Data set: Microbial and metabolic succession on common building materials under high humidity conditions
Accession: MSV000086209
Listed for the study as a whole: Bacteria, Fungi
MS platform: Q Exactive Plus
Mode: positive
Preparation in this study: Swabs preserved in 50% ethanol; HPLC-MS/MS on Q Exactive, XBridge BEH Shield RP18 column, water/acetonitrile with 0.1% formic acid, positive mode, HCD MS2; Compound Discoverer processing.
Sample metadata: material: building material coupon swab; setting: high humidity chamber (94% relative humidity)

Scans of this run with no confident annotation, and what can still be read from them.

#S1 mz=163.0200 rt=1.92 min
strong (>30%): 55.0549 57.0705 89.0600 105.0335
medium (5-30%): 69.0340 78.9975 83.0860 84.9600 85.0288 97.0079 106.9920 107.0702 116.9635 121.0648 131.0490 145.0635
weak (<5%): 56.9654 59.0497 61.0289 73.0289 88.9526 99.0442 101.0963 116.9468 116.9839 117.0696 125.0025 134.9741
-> Formula: undetermined. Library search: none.

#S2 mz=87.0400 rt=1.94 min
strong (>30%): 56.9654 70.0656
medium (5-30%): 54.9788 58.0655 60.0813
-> Formula: undetermined. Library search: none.

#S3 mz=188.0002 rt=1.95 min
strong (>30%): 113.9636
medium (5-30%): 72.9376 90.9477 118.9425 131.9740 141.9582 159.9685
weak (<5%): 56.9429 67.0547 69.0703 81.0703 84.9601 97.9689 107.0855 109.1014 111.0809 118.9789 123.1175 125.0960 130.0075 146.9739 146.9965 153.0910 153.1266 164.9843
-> Reads as inorganic or metal-containing ion.

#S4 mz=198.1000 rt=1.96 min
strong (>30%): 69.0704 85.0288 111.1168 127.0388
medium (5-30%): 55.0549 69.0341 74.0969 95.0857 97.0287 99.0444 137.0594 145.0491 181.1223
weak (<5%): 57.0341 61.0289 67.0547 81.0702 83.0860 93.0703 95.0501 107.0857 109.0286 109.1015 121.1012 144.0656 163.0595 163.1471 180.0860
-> Fragments with one fitting formula: 95.0857 C7H11+, 74.0969 C4H12N+, 69.0704 C5H9+, 55.0549 C4H7+. Formula: undetermined. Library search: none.

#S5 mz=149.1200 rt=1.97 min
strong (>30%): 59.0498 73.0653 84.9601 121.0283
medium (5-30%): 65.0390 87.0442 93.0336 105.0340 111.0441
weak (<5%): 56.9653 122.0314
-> Formula: undetermined. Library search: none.

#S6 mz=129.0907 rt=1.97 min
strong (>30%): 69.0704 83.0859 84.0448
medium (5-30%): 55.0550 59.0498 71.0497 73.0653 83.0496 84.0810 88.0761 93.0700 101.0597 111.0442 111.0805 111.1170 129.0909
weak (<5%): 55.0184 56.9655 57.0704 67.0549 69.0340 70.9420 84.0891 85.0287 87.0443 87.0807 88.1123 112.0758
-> C7H13O2+; most likely C7H12O2 as [M+H]+. No structure assigned.
Peak formulas, by exact mass: m/z 55.0184 C3H3O+; m/z 55.0550 C4H7+; m/z 59.0498 C3H7O+; m/z 69.0704 C5H9+; m/z 71.0497 C4H7O+; m/z 73.0653 C4H9O+; m/z 83.0496 C5H7O+; m/z 83.0859 C6H11+; m/z 93.0700 C7H9+; m/z 101.0597 C5H9O2+; m/z 111.0805 C7H11O+; m/z 129.0909 precursor

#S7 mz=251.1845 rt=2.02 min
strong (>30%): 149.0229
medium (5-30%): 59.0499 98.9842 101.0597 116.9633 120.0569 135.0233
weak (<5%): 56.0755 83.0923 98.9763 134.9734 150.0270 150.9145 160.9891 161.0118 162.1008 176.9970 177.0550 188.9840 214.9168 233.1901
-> Fragments with one fitting formula: 59.0499 C3H7O+. Formula: undetermined. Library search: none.

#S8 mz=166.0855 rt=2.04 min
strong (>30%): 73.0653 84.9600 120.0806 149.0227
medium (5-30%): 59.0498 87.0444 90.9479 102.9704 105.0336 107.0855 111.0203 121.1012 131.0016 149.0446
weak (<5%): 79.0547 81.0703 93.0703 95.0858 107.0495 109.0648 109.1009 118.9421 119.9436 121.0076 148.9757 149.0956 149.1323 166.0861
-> Likely Phenylalanine, NC(Cc1ccccc1)C(=O)O (C9H11NO2, [M+H]+). Much of the strong signal is not assigned to this ion.

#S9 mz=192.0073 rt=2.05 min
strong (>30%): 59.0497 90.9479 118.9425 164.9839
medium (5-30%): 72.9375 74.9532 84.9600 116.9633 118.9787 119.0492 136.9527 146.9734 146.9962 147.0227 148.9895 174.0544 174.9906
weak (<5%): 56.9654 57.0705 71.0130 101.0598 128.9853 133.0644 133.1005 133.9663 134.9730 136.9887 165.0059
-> Reads as inorganic or metal-containing ion.

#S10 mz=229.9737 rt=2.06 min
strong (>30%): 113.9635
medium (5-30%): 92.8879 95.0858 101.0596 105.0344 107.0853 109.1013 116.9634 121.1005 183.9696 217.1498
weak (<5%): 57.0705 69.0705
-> Reads as inorganic or metal-containing ion.

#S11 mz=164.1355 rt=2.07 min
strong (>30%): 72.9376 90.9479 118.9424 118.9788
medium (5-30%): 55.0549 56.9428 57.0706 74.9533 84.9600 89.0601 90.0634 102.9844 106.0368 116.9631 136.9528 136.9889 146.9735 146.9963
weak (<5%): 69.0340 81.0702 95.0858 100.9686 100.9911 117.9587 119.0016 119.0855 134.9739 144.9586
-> Formula: undetermined. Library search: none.

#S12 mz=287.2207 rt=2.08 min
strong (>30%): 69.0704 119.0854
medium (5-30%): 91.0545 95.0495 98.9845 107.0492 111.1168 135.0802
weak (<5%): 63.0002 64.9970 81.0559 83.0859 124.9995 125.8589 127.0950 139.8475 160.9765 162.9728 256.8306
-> Likely 2,2,4-Trimethyl-1,3-pentadienol diisobutyrate, CC(C)C(=O)OCC(C)(C)C(OC(=O)C(C)C)C(C)C (C16H30O4, [M+H]+).
Peak formulas, by exact mass: m/z 69.0704 C5H9+; m/z 91.0545 C7H7+; m/z 95.0495 C6H7O+; m/z 107.0492 C7H7O+; m/z 111.1168 C8H15+; m/z 119.0854 C9H11+; m/z 135.0802 C9H11O+
Ranked candidates for C16H30O4 [M+H]+: 2,2,4-Trimethyl-1,3-pentadienol diisobutyrate, CC(C)C(=O)OCC(C)(C)C(OC(=O)C(C)C)C(C)C (81%); not listed (19%)

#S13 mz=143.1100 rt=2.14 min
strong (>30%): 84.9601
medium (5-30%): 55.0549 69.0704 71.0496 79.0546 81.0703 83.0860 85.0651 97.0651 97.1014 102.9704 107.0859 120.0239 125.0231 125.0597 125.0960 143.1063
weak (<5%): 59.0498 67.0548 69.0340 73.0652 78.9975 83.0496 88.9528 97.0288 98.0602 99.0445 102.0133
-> Formula: undetermined. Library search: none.

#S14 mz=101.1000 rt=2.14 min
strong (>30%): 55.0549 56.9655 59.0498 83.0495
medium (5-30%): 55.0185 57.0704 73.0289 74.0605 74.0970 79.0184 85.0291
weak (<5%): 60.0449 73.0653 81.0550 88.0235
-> Formula: undetermined. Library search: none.

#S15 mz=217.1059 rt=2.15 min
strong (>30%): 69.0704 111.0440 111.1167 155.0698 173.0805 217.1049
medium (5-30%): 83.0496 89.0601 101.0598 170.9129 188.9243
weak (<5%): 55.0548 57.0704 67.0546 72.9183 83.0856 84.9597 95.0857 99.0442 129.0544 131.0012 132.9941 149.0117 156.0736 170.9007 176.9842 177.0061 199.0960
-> Ranked ion formulas (unconfirmed): C10H17O5+ 0.77; C9H14N4NaO+ 0.23. If right, neutral C10H16O5, [M+H]+. Under C10H17O5+: fragments: 199.0960 C10H15O4+, 173.0805 C8H13O4+, 155.0698 C8H11O3+, 129.0544 C6H9O3+, 111.1167 C8H15+, 111.0440 C6H7O2+, 101.0598 C5H9O2+, 95.0857 C7H11+, 89.0601 C4H9O2+, 83.0856 C6H11+, 83.0496 C5H7O+, 69.0704 C5H9+, 67.0546 C5H7+, 57.0704 C4H9+, 55.0548 C4H7+. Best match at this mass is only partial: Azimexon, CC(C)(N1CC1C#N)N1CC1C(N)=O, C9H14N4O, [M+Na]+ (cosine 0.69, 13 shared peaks).

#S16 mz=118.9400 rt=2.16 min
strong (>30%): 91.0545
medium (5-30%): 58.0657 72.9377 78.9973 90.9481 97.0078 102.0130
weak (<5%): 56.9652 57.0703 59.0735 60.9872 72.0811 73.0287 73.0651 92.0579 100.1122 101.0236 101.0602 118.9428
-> Formula: undetermined. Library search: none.

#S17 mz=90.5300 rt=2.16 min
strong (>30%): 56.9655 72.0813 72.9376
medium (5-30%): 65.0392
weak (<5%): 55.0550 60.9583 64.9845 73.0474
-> Formula: undetermined. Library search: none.

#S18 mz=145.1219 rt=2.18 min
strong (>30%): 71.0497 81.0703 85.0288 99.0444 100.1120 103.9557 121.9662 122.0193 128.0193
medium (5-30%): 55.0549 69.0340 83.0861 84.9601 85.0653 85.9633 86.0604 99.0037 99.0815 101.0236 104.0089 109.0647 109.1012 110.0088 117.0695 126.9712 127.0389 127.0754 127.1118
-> C8H17O2+; most likely C8H16O2 as [M+H]+. No structure assigned. Much of the strong signal is not assigned to this ion.

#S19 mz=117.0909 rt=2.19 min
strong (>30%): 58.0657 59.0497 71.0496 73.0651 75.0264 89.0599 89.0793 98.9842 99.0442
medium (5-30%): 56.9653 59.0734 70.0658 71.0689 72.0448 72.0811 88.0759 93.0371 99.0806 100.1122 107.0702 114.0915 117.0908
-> Composition C6H13O2+; not identified further. Much of the strong signal is not assigned to this ion.
